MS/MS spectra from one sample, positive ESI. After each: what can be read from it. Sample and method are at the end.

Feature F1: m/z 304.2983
1. [58.066, 0.18] = C3H8N+
2. [59.061, 0.04]
3. [90.117, 0.02]
4. [90.977, 0.10]
5. [91.054, 0.42] = C7H7+
6. [101.071, 0.20]
7. [164.920, 0.03]
8. [202.085, 0.02]
9. [212.238, 0.24] = C14H30N+ (C7H8 lost)
10. [219.147, 0.02]
11. [245.764, 0.02]
12. [304.300, 1.00] = C21H38N+ (precursor)
-> Likely Benzododecinium, CCCCCCCCCCCC[N+](C)(C)Cc1ccccc1 or a close isomer (C21H38N, [M]+). Class: Benzene and substituted derivatives. tR 5.1 min.
Ranked candidates for C21H38N [M]+: Benzododecinium, CCCCCCCCCCCC[N+](C)(C)Cc1ccccc1 (72%); not listed (28%)

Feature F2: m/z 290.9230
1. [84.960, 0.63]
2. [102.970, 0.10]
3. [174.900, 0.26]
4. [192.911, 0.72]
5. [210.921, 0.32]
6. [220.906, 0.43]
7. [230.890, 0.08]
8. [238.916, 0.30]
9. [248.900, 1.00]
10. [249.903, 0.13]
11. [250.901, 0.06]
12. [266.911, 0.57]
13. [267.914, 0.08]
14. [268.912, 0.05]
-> Reads as inorganic or metal-containing ion. tR 8.6 min.

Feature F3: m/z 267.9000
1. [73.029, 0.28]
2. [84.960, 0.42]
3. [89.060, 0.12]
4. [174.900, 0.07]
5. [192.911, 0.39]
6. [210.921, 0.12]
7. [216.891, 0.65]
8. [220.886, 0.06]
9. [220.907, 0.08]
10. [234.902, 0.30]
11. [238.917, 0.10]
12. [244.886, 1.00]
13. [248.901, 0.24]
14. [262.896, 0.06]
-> Reads as inorganic or metal-containing ion. tR 8.9 min.

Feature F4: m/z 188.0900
1. [60.045, 0.06] = C2H6NO+
2. [72.045, 0.07] = C3H6NO+
3. [83.049, 0.12] = C5H7O+
4. [84.045, 0.10] = C4H6NO+
5. [85.029, 0.09] = C4H5O2+
6. [111.044, 0.17] = C6H7O2+ (C2H7NO2 lost)
7. [112.039, 0.23] = C5H6NO2+ (C3H8O2 lost)
8. [123.964, 0.22]
9. [126.055, 0.97] = C6H8NO2+ (C2H6O2 lost)
10. [129.055, 0.10] = C6H9O3+ (C2H5NO lost)
11. [147.053, 0.12]
12. [170.081, 0.79] = C8H12NO3+ (H2O lost)
13. [172.087, 0.07]
14. [188.092, 1.00] = C8H14NO4+ (precursor)
-> C8H14NO4+; most likely C8H13NO4 as [M+H]+. No structure assigned. tR 8.2 min.

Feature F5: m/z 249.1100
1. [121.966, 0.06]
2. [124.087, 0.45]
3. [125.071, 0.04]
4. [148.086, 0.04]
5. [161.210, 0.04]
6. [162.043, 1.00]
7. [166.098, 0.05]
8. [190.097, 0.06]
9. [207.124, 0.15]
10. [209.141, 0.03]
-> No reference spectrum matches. Ranked ion formulas (unconfirmed): C10H13N6O2+, score 0.24. Small ions: 124.087 C6H10N3+. tR 7.9 min.

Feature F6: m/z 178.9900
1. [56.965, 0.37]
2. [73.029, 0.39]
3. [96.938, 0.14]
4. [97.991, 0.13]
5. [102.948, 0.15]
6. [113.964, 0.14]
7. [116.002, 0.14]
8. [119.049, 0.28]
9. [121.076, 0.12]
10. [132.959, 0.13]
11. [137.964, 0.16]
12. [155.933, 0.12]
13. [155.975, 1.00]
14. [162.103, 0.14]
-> Reads as inorganic or metal-containing ion. tR 8.3 min.

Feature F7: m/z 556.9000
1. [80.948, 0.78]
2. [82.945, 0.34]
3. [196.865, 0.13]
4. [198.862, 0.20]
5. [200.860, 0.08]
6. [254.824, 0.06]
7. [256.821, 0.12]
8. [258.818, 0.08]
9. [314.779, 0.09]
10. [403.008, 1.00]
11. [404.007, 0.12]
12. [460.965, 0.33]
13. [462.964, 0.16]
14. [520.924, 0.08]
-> Reads as inorganic or metal-containing ion. tR 0.3 min.

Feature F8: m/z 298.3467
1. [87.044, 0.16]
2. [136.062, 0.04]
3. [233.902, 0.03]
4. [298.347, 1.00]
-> Ion formula C20H44N+; adduct and structure open. tR 7.7 min.

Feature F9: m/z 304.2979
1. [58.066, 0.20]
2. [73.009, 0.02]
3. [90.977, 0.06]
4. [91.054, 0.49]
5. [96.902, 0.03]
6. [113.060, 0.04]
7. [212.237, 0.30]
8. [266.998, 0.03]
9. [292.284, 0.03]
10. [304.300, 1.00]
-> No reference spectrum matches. Formula: undetermined. Small ions: 91.054 C7H7+, 58.066 C3H8N+. Often a marker: 91.054 (benzyl or tropylium); isomers are possible. tR 3.9 min.

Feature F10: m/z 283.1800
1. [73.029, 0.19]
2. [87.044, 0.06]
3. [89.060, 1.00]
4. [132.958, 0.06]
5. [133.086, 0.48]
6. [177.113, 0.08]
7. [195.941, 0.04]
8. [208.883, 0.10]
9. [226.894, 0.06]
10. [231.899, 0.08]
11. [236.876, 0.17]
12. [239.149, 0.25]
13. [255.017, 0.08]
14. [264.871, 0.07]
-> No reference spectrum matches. Formula: undetermined. Small ions: 133.086 C6H13O3+, 89.060 C4H9O2+, 73.029 C3H5O2+. Often a marker: 133.086 (polyethylene glycol unit), 89.060 (polyethylene glycol unit); isomers are possible. tR 9.3 min.

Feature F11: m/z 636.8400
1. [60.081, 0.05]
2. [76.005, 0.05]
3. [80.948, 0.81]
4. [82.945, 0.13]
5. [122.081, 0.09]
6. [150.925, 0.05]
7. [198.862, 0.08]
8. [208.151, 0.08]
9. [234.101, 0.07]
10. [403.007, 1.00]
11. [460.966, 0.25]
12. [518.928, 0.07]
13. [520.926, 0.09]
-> Reads as inorganic or metal-containing ion. tR 0.3 min.

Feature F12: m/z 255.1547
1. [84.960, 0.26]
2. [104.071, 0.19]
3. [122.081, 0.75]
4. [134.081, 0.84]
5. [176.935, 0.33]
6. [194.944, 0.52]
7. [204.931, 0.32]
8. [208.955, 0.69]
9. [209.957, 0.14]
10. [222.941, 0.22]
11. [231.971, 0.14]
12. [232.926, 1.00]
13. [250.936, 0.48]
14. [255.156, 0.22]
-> Ion formula probably C9H23N2O6+. This scan alone may not settle the call. Much of the strong signal is not assigned to this ion. tR 0.5 min.

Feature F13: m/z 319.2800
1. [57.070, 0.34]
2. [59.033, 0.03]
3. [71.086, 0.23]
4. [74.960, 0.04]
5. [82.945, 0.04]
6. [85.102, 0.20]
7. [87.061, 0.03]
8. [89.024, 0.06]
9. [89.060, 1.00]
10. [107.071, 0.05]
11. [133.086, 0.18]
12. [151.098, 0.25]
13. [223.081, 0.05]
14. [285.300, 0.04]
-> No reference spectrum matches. Formula: undetermined. Small ions: 107.071 C4H11O3+, 89.060 C4H9O2+, 89.024 C3H5O3+, 85.102 C6H13+, 71.086 C5H11+, 57.070 C4H9+. Often a marker: 89.060 (polyethylene glycol unit); isomers are possible. tR 5.0 min.

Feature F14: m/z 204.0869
1. [84.045, 0.26] = C4H6NO+
2. [98.060, 0.06] = C5H8NO+
3. [121.016, 0.14]
4. [121.966, 0.13]
5. [126.055, 0.50] = C6H8NO2+ (C2H6O3 lost)
6. [138.055, 0.76] = C7H8NO2+ (CH6O3 lost)
7. [139.027, 0.22] = C6H5NO3+•
8. [144.066, 0.25] = C6H10NO3+ (C2H4O2 lost)
9. [162.043, 1.00]
10. [162.103, 0.18]
11. [163.086, 0.06]
12. [163.098, 0.14]
13. [168.067, 0.06]
14. [186.103, 0.06]
-> Ion formula C8H14NO5+; adduct and structure open. tR 7.7 min.

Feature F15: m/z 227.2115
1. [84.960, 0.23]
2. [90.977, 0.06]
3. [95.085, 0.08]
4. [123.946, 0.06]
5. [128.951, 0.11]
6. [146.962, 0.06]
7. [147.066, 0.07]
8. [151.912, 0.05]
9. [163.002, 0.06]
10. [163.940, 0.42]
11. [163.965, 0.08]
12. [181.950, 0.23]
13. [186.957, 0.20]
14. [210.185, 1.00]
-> Ion formula C13H27N2O+; adduct and structure open. Much of the strong signal is not assigned to this ion. tR 2.6 min.

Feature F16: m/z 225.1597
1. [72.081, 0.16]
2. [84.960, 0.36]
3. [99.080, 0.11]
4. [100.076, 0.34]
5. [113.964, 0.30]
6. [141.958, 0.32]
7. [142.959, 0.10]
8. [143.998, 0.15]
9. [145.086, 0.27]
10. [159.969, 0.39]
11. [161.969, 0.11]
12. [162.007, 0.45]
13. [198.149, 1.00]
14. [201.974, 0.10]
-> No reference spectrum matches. Formula: undetermined. Mass differences fit HCN to 198.149. Small ions: 100.076 C5H10NO+, 99.080 C6H11O+, 72.081 C4H10N+. tR 2.7 min.

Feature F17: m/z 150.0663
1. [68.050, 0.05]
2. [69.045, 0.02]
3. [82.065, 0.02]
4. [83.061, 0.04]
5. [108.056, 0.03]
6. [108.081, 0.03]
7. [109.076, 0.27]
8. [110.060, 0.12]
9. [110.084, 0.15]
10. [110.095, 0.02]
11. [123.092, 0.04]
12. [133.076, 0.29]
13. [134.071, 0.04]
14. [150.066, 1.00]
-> Ion formula probably C7H8N3O+. tR 8.2 min.

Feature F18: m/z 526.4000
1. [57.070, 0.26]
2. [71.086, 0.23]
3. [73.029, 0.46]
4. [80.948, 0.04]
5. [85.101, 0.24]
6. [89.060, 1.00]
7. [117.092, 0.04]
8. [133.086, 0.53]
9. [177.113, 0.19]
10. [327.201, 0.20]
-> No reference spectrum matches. Formula: undetermined. Small ions: 133.086 C6H13O3+, 89.060 C4H9O2+, 85.101 C6H13+, 73.029 C3H5O2+, 71.086 C5H11+, 57.070 C4H9+. Often a marker: 133.086 (polyethylene glycol unit), 89.060 (polyethylene glycol unit); isomers are possible. tR 5.0 min.

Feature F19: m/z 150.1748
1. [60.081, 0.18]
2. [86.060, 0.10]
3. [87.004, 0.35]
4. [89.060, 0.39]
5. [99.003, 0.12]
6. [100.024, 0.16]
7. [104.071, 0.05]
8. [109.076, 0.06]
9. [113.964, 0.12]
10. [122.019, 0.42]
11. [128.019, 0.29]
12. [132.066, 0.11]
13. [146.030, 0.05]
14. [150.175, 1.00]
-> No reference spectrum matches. Formula: undetermined. tR 2.9 min.

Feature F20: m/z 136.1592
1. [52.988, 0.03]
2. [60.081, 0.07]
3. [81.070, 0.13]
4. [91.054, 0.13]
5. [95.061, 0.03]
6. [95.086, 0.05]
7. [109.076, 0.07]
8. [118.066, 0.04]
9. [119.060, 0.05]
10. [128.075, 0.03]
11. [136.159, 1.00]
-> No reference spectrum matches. Formula: undetermined. tR 3.2 min.

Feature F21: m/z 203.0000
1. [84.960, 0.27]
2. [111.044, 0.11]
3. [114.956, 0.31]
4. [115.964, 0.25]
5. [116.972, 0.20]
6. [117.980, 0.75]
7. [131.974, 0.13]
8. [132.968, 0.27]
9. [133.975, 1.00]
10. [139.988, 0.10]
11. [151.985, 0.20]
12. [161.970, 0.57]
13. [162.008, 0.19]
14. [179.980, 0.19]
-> Reads as inorganic or metal-containing ion. tR 8.5 min.

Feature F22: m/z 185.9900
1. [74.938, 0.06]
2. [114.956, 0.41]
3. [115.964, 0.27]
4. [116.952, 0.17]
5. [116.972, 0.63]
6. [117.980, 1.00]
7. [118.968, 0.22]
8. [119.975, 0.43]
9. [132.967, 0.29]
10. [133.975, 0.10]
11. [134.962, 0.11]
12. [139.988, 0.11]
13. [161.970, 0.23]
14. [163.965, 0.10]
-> Reads as inorganic or metal-containing ion. tR 7.1 min.

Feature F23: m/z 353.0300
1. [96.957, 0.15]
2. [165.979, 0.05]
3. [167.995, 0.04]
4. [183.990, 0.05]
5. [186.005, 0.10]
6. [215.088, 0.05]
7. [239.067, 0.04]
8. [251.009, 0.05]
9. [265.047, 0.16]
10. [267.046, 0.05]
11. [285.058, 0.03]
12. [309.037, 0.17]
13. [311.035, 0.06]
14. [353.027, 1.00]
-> Likely calcium adduct ion: CaC13H12N3O5Na+. This scan alone may not settle the call. tR 0.4 min.

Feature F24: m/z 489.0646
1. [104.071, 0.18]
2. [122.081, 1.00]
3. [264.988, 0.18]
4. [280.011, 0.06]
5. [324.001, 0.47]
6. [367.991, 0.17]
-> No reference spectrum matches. Formula: undetermined. Small ions: 122.081 C4H12NO3+, 104.071 C4H10NO2+. tR 0.3 min.

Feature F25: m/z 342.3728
1. [55.055, 0.07] = C4H7+
2. [58.066, 0.15] = C3H8N+
3. [73.065, 0.13] = C4H9O+
4. [80.948, 0.23]
5. [87.044, 0.04]
6. [132.045, 0.02]
7. [133.085, 0.02]
8. [268.273, 0.03]
9. [268.300, 0.27] = C18H38N+ (C4H10O lost)
10. [270.316, 0.21] = C18H40N+ (C4H8O lost)
11. [312.363, 0.02] = C21H46N+ (CH2O lost)
12. [342.373, 1.00] = C22H48NO+ (precursor)
-> C22H48NO+; most likely C22H48NO as [M]+. No structure assigned. tR 5.6 min.
Ranked candidates for C22H48NO [M]+: hexadecyl-(4-hydroxybutyl)-dimethylazanium, CCCCCCCCCCCCCCCC[N+](C)(C)CCCCO (10%); hexadecyl-(1-hydroxy-2-methylpropan-2-yl)-dimethylazanium, CCCCCCCCCCCCCCCC[N+](C)(C)C(C)(C)CO (5%); hexadecyl-(1-hydroxybutyl)-dimethylazanium, CCCCCCCCCCCCCCCC[N+](C)(C)C(O)CCC (4%); not listed (81%)

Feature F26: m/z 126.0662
1. [59.061, 0.01] = C2H7N2+ (C3HNO lost)
2. [68.050, 0.01] = C4H6N+ (CH2N2O lost)
3. [83.061, 0.01] = C4H7N2+ (HNCO lost)
4. [84.045, 0.11] = C4H6NO+ (CH2N2 lost)
5. [84.081, 0.01]
6. [85.029, 0.01]
7. [85.040, 0.03] = C3H5N2O+ (C2H3N lost)
8. [85.048, 0.01]
9. [85.076, 0.01]
10. [107.060, 0.01]
11. [126.066, 1.00] = C5H8N3O+ (precursor)
-> [M+H]+ of C5H7N3O; best candidate, uncertain: 2-amino-4-hydroxy-6-methylpyrimidine, Cc1cc(O)nc(N)n1. tR 7.7 min.
Ranked candidates for C5H7N3O [M+H]+: 2-amino-4-hydroxy-6-methylpyrimidine, Cc1cc(O)nc(N)n1 (69%); not listed (31%)

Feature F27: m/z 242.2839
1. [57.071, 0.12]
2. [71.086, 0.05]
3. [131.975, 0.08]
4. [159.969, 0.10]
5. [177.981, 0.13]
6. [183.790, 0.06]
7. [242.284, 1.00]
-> Ion formula C16H36N+; adduct and structure open. tR 3.9 min.

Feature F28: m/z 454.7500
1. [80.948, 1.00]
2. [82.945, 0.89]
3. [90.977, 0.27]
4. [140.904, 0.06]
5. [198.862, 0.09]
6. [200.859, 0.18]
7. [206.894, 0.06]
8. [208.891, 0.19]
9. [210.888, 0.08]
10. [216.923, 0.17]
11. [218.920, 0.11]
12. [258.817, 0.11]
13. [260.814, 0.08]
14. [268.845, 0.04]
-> Reads as inorganic or metal-containing ion. tR 0.3 min.

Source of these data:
Source given for the study: environmental samples
MS platform: Q Exactive
Study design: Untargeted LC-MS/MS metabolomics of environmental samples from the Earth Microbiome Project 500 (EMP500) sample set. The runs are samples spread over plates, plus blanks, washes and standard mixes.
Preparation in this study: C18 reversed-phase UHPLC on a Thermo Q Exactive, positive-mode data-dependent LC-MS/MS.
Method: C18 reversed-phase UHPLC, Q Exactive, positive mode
Title: EMP 500 Metabolomics
MassIVE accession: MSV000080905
